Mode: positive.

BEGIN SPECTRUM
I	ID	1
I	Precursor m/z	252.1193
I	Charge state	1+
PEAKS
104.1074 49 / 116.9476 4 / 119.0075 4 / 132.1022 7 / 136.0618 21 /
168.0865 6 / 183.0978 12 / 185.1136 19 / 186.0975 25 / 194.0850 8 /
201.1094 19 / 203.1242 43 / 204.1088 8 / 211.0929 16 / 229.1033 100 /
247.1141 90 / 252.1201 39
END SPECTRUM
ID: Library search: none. No formula scored well. Fragments with one fitting formula: 136.0618 C5H6N5+, 132.1022 C6H14NO2+, 104.1074 C5H14NO+. Commonly read as 136.0618 (protonated adenine), 104.1074 (choline), though other structures fit. Retention time: 9.7 min. Collision energy 35.

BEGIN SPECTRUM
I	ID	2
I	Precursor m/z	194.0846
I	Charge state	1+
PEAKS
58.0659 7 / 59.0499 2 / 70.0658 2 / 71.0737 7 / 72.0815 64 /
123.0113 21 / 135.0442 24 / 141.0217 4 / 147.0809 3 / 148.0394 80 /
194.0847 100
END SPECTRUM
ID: Best ion formula, uncertain: C7H16NO3S+. Retention time: 9.8 min. Collision energy 35.

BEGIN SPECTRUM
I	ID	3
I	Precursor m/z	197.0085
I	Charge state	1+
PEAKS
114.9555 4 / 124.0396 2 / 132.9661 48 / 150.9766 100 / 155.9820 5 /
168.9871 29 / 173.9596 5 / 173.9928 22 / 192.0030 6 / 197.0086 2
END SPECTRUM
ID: Likely inorganic or metal-containing ion. Estimated probability 0.80. Retention time: 9.8 min. Collision energy 35.

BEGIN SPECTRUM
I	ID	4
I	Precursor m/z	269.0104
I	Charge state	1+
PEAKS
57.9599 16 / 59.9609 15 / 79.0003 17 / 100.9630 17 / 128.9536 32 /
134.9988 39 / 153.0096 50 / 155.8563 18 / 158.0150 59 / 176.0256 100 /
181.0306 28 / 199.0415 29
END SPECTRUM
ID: Likely metal adduct ion. Estimated probability 0.51. Retention time: 9.8 min. Collision energy 35.

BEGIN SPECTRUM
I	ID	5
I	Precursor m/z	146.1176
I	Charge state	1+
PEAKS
60.0816 41 <C3H10N+> / 87.0447 83 <C4H7O2+> / 122.9699 2 / 123.9646 5 / 146.1176 100 <C7H16NO2+ precursor>
END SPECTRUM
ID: Tentatively Acetylcholine, CC(=O)OCC[N+](C)(C)C or a related isomer (C7H16NO2, [M]+). Class: Organonitrogen compounds. Estimated probability 0.52. Retention time: 9.9 min. Collision energy 35.
Ranked candidates for C7H16NO2 [M]+: 0.49 Acetylcholine, CC(=O)OCC[N+](C)(C)C; 0.05 Deoxycarnitine, C[N+](C)(C)CCCC(=O)O; 0.46 none of these

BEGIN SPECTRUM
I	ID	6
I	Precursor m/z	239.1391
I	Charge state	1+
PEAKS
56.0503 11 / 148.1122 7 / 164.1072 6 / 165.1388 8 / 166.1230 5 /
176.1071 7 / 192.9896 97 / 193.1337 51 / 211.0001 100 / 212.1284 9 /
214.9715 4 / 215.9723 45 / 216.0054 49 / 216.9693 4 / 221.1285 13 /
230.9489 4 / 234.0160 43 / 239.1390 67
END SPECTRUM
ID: Composition C12H19N2O3+; not identified further. A better scan would help confirm this. Much of the strong signal is not assigned to this ion. The spectrum may be mixed. Retention time: 9.9 min. Collision energy 35.

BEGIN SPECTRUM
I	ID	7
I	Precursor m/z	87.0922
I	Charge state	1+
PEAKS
53.0394 3 / 58.0660 3 / 70.0659 100 <C4H8N+> / 87.0923 23 <C4H11N2+ precursor>
END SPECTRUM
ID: C4H11N2+; most likely C4H10N2 as [M+H]+. No structure assigned. Estimated probability 0.87. Retention time: 9.9 min. Collision energy 35.

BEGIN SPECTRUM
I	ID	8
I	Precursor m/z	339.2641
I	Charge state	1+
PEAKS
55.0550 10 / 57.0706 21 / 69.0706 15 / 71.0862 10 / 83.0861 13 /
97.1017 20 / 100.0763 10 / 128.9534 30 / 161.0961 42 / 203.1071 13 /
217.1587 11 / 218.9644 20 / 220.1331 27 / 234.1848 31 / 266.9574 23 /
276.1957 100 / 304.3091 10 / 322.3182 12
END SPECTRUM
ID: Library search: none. No formula scored well. Fragments with one fitting formula: 100.0763 C5H10NO+, 97.1017 C7H13+, 83.0861 C6H11+, 71.0862 C5H11+. Retention time: 9.9 min. Collision energy 35.

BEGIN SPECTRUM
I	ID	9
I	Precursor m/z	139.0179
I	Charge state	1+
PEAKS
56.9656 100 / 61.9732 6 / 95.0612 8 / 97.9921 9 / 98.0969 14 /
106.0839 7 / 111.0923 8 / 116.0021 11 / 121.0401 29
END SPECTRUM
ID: Reads as calcium adduct ion (CaC4H7N2O+). Estimated probability 0.92. Retention time: 9.9 min. Collision energy 35.

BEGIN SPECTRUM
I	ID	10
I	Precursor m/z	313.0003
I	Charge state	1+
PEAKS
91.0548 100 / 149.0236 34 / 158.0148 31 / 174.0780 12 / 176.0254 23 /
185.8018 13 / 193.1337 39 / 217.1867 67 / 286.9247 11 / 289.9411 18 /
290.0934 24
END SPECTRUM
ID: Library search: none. No formula scored well. Fragments with one fitting formula: 91.0548 C7H7+. Commonly read as 91.0548 (benzyl or tropylium), though other structures fit. Retention time: 9.9 min. Collision energy 35.

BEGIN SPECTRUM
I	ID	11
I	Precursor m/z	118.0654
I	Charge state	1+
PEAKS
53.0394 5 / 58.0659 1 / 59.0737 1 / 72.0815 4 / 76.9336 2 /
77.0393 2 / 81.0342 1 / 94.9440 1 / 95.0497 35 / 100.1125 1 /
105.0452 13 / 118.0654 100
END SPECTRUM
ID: Best ion formula, uncertain: C8H8N+. Retention time: 10.0 min. Collision energy 35.

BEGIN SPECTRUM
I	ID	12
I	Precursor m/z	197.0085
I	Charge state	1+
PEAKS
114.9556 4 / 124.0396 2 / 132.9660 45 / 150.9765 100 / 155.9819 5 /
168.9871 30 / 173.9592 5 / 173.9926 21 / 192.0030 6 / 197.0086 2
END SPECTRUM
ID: Likely inorganic or metal-containing ion. Estimated probability 0.80. Retention time: 10.0 min. Collision energy 35.

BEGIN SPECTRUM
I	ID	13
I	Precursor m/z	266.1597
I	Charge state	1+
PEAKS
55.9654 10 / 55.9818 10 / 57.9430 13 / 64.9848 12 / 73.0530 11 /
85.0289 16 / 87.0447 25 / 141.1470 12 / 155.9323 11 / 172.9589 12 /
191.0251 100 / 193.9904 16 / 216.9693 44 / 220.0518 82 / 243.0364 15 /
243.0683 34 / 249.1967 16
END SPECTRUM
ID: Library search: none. No formula scored well. Fragments with one fitting formula: 87.0447 C4H7O2+. Retention time: 10.0 min. Collision energy 35.

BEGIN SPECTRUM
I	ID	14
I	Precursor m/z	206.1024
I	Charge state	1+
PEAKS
61.9167 7 / 80.0929 7 / 85.0293 10 <C4H5O2+> / 87.0447 100 <C4H7O2+> / 116.0532 14 /
120.9726 28 / 164.9585 7 / 183.0114 11 / 188.0918 11 <C8H14NO4+> / 191.1435 23 /
197.9747 28 / 206.1026 59 <C8H16NO5+ precursor>
END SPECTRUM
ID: Best ion formula, uncertain: C8H16NO5+. The call may need more than this one scan. Estimated probability 0.83. Retention time: 10.0 min. Collision energy 35.

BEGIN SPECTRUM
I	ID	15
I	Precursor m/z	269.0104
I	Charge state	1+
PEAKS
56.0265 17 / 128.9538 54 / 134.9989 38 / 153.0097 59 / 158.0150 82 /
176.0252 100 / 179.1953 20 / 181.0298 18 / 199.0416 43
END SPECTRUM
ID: Likely metal adduct ion. Estimated probability 0.51. Retention time: 10.0 min. Collision energy 35.

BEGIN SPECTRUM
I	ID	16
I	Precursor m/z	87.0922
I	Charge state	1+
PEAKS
53.0394 2 / 58.0660 3 / 70.0659 100 <C4H8N+> / 87.0923 22 <C4H11N2+ precursor>
END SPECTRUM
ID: C4H11N2+; most likely C4H10N2 as [M+H]+. No structure assigned. Estimated probability 0.85. Retention time: 10.1 min. Collision energy 35.
Ranked candidates for C4H10N2 [M+H]+: 0.11 2-methylprop-1-ene-1,1-diamine, CC(C)=C(N)N; 0.04 1-imino-2-methylpropan-2-amine, CC(C)(N)C=N; 0.04 but-3-ene-1,1-diamine, C=CCC(N)N; 0.04 2-(methylideneamino)propan-2-amine, C=NC(C)(C)N; 0.03 pyrrolidin-3-amine, NC1CCNC1; 0.74 none of these

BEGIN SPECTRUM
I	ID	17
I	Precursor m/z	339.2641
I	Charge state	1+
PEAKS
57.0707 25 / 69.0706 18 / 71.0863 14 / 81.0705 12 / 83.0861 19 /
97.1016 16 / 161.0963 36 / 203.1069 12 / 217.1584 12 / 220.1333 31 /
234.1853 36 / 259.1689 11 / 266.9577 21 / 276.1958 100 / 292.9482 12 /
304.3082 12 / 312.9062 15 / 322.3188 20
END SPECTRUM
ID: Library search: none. No formula scored well. Fragments with one fitting formula: 161.0963 C11H13O+, 97.1016 C7H13+, 83.0861 C6H11+, 81.0705 C6H9+. Retention time: 10.1 min. Collision energy 35.

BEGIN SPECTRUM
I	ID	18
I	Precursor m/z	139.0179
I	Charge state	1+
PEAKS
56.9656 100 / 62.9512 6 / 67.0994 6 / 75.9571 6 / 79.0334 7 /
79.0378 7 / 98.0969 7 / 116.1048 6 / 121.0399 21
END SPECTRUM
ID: Reads as calcium adduct ion (CaC4H7N2O+). A better scan would help confirm this. Estimated probability 0.90. Retention time: 10.1 min. Collision energy 35.

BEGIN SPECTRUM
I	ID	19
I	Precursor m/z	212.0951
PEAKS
58.0659 1 <C3H8N+> / 59.0500 1 <C3H7O+> / 72.0815 5 <C4H10N+> / 88.0763 1 <C4H10NO+> / 90.0919 10 <C4H12NO+> /
123.0113 8 <C3H7O3S+> / 168.0690 3 <C5H14NO3S+> / 212.0952 100 <C7H18NO4S+ precursor>
END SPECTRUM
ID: Composition C7H18NO4S+; not identified further. Class: Organic sulfonic acids and derivatives. Estimated probability 1.00. Retention time: 10.1 min. Collision energy 35.
Ranked candidates for C7H17NO4S [M+H]+: 0.30 C[N+](C)(CCO)CCCS(=O)(=O)[O-]; 0.70 none of these

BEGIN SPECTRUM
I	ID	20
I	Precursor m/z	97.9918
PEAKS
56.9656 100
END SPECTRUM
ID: Likely inorganic or metal-containing ion. Estimated probability 0.80. Retention time: 10.2 min. Collision energy 35.

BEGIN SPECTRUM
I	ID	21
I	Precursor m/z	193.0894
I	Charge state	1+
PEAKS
57.0343 14 <C3H5O+> / 59.0500 2 / 61.0293 7 <C2H5O2+> / 71.0136 3 / 71.0499 15 <C4H7O+> /
99.0446 5 <C5H7O2+> / 103.0395 17 <C4H7O3+> / 113.0601 6 <C6H9O2+> / 117.0549 2 / 131.0705 100 <C6H11O3+> /
165.1388 2 / 193.0897 5 <C8H17O3S+ precursor>
END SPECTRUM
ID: C8H17O3S+; most likely C8H17O3S as [M]+. No structure assigned. Estimated probability 0.87. Retention time: 10.2 min. Collision energy 35.
Ranked candidates for C8H17O3S [M]+: 0.19 COC(=O)CC(O)CC[S+](C)C (in silico); 0.81 none of these

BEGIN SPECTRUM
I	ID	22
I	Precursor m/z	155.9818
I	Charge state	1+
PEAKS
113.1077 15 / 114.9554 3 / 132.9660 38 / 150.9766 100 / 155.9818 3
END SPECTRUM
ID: Likely inorganic or metal-containing ion. Estimated probability 0.80. Retention time: 10.2 min. Collision energy 35.

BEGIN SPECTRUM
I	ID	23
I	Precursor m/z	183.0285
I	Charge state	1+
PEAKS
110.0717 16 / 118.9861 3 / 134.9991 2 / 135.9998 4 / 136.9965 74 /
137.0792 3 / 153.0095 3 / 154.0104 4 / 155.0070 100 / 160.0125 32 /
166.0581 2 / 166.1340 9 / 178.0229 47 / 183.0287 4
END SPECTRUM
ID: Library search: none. No formula scored well. Retention time: 10.2 min. Collision energy 35.

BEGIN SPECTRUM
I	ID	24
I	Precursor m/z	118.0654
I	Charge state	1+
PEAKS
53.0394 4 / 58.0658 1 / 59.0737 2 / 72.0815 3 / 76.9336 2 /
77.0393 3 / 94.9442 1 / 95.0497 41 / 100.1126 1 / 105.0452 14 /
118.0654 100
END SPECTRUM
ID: Best ion formula, uncertain: C8H8N+. Retention time: 10.3 min. Collision energy 35.

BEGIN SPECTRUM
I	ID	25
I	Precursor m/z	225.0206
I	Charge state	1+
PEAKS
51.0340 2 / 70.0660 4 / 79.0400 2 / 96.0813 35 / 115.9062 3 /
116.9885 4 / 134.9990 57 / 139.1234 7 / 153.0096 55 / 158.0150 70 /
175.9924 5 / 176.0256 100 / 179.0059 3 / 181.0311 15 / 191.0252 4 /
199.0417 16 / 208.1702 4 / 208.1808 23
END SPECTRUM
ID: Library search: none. No formula scored well. Neutral losses: CO2 to 181.0311. Retention time: 10.3 min. Collision energy 35.

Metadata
Acquired on: Q Exactive
Run type: standard
Method: HILIC positive mode DDA
Material: standard mix of compounds in water
This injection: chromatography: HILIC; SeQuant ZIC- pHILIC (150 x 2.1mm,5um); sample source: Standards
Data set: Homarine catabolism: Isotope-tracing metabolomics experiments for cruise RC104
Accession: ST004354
